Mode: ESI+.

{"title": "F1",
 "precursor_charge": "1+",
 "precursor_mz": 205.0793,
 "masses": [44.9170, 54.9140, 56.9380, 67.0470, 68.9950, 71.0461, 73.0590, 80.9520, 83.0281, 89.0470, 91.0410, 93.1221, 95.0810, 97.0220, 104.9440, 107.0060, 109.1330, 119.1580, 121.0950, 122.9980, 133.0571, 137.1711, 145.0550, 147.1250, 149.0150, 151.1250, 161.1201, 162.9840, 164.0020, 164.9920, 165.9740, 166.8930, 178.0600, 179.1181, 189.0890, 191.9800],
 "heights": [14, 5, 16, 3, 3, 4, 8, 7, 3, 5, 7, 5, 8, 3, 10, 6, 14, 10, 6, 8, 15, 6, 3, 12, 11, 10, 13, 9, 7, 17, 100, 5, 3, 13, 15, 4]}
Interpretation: Precursor loses C4H8 to 149.0150. Ion formula probably C11H13N2S+. This scan alone may not settle the call. Some main peaks are unassigned, so the spectrum may be mixed. RT 637 s.

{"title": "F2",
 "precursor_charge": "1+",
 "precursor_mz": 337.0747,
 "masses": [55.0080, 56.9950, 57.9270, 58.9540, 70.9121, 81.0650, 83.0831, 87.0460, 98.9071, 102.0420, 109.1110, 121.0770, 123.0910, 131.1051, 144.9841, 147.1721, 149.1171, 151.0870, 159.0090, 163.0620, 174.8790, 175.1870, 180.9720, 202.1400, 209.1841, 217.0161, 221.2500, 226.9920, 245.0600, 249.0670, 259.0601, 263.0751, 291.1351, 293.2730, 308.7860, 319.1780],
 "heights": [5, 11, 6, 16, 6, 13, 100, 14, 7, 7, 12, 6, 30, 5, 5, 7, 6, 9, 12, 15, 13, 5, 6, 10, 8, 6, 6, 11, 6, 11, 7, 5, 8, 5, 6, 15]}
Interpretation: Unassigned. RT 639 s.

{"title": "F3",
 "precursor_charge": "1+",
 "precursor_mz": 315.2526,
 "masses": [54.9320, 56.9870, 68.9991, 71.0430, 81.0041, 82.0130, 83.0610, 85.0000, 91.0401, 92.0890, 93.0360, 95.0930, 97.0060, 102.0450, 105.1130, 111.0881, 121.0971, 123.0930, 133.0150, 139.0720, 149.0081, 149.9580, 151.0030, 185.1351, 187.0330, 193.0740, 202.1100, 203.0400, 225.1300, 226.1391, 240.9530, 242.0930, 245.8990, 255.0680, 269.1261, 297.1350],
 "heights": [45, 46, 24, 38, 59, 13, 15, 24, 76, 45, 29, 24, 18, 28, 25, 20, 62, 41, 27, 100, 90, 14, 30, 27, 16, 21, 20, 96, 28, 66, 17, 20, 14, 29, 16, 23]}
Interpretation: Unassigned. RT 638 s.

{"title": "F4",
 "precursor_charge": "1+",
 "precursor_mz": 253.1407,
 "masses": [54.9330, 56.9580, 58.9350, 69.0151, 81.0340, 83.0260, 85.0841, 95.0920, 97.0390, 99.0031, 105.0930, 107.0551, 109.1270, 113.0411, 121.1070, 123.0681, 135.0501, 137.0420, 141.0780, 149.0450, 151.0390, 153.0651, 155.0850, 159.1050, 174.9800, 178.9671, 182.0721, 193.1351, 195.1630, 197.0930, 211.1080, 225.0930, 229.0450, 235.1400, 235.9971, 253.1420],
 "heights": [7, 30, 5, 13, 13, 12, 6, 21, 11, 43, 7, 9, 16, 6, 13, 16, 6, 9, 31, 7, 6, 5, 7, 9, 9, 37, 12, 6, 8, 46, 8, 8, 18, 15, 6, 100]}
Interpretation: No annotation. RT 638 s.

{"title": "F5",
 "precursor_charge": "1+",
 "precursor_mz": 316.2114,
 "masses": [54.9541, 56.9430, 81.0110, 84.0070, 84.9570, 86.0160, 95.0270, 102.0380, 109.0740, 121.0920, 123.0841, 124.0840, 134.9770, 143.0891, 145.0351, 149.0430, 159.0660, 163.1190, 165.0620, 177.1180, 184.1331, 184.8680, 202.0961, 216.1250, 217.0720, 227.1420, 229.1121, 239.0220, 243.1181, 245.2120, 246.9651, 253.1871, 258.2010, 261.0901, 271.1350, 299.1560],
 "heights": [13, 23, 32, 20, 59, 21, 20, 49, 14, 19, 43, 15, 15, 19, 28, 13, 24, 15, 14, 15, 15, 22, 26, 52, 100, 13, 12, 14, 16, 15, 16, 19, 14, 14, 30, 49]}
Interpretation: Composition C16H30NO5+; not identified further. This scan alone may not settle the call. Some main peaks are unassigned, so the spectrum may be mixed. RT 637 s.

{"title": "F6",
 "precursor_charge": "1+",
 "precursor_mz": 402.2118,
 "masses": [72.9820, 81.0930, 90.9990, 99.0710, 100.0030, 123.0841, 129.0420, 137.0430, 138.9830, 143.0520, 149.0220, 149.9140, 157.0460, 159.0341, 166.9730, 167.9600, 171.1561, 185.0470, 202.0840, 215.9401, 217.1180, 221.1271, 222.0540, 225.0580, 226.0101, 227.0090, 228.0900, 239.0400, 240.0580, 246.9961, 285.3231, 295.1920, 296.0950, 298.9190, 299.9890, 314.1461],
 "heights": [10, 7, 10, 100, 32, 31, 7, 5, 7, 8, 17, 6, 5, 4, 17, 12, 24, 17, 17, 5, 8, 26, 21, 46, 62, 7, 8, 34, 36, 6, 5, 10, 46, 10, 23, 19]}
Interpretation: Likely siloxane background ion. This scan alone may not settle the call. Confidence 0.93. RT 637 s.

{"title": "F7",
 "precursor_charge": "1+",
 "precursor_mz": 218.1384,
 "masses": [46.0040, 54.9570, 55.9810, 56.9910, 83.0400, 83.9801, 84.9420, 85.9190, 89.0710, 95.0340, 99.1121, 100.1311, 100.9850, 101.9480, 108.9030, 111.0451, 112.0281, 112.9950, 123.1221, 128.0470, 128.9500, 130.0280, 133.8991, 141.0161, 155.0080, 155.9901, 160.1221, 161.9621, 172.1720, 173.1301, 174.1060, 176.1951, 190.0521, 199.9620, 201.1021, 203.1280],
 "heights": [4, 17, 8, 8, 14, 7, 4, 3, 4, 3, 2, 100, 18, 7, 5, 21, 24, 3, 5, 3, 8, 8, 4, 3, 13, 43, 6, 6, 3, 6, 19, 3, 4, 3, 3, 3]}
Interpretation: Ion formula probably C10H20NO4+. Some main peaks are unassigned, so the spectrum may be mixed. RT 638 s.

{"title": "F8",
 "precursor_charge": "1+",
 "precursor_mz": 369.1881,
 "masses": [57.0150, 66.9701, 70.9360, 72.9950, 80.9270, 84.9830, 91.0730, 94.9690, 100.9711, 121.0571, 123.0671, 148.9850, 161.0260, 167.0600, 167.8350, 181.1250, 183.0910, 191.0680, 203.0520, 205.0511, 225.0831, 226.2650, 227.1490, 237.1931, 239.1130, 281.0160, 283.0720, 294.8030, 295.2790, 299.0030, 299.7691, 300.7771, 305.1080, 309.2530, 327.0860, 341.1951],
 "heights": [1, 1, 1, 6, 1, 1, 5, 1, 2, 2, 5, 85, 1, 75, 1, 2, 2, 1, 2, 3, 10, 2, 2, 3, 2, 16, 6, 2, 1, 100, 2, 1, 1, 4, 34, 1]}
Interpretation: Likely siloxane background ion. This scan alone may not settle the call. Confidence 0.93. RT 637 s.

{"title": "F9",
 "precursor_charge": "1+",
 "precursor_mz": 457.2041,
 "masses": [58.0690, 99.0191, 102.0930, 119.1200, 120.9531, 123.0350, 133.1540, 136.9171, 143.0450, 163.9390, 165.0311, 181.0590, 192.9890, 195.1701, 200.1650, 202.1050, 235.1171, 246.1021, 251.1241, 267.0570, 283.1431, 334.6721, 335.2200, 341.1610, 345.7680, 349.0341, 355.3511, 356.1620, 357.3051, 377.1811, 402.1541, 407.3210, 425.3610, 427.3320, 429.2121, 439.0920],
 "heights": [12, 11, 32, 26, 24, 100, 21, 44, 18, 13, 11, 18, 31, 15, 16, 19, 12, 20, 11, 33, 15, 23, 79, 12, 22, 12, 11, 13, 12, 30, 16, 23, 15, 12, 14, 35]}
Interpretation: No annotation. RT 639 s.

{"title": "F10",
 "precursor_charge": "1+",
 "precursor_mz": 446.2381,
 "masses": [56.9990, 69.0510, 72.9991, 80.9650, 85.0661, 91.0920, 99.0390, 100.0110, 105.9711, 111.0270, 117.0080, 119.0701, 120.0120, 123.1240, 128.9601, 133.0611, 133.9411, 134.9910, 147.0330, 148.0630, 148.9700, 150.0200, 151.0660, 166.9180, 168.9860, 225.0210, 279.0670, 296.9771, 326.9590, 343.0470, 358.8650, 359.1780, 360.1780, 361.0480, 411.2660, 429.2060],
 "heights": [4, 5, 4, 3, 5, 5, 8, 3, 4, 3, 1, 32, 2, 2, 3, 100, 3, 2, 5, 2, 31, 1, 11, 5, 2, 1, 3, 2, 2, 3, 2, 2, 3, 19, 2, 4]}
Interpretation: Ion formula probably C21H36NO9+. This scan alone may not settle the call. Some main peaks are unassigned, so the spectrum may be mixed. RT 638 s.

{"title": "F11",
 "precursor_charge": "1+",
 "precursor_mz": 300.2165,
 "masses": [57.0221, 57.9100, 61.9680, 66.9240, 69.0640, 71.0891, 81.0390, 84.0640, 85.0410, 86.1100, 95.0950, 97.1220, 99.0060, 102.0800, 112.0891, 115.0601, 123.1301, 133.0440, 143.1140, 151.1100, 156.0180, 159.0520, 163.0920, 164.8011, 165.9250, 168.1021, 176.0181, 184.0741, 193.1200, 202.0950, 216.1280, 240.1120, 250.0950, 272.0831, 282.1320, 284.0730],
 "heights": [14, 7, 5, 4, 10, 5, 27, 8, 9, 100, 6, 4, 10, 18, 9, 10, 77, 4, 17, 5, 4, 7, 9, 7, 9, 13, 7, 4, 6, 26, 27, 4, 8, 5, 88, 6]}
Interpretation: Ion formula probably C16H30NO4+. This scan alone may not settle the call. Some main peaks are unassigned, so the spectrum may be mixed. RT 638 s.

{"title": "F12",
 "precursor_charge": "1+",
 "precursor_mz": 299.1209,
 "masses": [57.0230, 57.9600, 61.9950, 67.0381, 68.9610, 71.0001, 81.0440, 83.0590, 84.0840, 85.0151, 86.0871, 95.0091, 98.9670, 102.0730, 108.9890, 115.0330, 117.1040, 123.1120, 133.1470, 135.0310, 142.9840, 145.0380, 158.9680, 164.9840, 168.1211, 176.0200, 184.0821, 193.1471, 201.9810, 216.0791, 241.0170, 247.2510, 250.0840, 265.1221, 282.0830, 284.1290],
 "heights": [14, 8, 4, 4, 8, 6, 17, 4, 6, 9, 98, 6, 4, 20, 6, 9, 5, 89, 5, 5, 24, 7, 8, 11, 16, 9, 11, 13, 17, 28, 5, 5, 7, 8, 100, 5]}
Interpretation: Composition C17H19N2OS+; not identified further. This scan alone may not settle the call. Some main peaks are unassigned, so the spectrum may be mixed. RT 637 s.

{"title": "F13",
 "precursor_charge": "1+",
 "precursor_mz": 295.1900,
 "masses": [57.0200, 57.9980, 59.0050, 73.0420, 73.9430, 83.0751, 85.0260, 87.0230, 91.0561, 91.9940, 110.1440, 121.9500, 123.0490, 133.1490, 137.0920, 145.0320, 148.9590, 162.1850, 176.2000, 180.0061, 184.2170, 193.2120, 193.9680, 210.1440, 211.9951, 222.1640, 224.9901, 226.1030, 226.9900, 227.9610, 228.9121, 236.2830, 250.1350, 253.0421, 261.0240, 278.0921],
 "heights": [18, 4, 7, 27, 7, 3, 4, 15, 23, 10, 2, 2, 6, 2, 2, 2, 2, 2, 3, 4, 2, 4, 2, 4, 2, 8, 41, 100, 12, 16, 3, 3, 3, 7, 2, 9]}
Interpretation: Likely siloxane background ion. This scan alone may not settle the call. Confidence 0.93. RT 638 s.

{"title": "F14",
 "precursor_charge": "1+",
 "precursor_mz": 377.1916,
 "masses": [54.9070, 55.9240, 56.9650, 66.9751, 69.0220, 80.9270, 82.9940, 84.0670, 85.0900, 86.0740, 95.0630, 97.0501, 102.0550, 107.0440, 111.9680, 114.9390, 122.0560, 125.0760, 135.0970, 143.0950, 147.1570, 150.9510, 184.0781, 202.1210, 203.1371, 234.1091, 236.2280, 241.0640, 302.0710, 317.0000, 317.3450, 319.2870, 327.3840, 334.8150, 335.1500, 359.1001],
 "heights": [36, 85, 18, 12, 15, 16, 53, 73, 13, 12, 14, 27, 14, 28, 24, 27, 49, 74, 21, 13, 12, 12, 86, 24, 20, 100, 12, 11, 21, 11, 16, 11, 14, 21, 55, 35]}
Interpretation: Unknown. RT 637 s.

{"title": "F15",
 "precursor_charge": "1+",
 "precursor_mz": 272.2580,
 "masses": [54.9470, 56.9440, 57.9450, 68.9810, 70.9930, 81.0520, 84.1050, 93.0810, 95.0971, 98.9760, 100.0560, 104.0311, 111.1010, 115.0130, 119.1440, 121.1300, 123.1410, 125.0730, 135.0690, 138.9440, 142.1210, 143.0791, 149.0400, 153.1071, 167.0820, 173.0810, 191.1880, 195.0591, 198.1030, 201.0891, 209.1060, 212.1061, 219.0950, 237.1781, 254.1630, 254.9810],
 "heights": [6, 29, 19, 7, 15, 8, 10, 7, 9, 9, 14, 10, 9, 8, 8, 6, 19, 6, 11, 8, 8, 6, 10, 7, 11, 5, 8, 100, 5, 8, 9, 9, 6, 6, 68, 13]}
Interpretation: Ion formula probably C16H34NO2+. Some main peaks are unassigned, so the spectrum may be mixed. RT 638 s.

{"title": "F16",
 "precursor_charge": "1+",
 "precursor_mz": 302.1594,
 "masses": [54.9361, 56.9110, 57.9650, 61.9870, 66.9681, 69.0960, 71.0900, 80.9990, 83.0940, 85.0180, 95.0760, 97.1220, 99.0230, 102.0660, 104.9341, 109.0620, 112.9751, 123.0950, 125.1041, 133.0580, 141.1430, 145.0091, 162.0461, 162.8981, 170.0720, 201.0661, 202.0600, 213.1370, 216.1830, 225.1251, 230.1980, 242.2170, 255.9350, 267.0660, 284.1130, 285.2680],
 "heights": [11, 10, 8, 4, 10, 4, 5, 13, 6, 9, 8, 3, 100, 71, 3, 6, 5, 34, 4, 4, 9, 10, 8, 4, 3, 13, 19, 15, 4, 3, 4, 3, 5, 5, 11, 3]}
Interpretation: Ion formula probably C14H24NO6+. This scan alone may not settle the call. RT 638 s.

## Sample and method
Organism: Homo sapiens
Mass spectrometer: Orbitrap Eclipse
Study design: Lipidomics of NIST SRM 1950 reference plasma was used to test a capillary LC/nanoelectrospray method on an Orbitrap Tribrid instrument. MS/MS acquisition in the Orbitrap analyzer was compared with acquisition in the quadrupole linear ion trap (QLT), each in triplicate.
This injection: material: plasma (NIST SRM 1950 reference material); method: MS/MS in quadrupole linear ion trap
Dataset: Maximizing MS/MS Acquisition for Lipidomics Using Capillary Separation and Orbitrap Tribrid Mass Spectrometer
Keywords: lipidomics, nanoLC, tribrid instrument
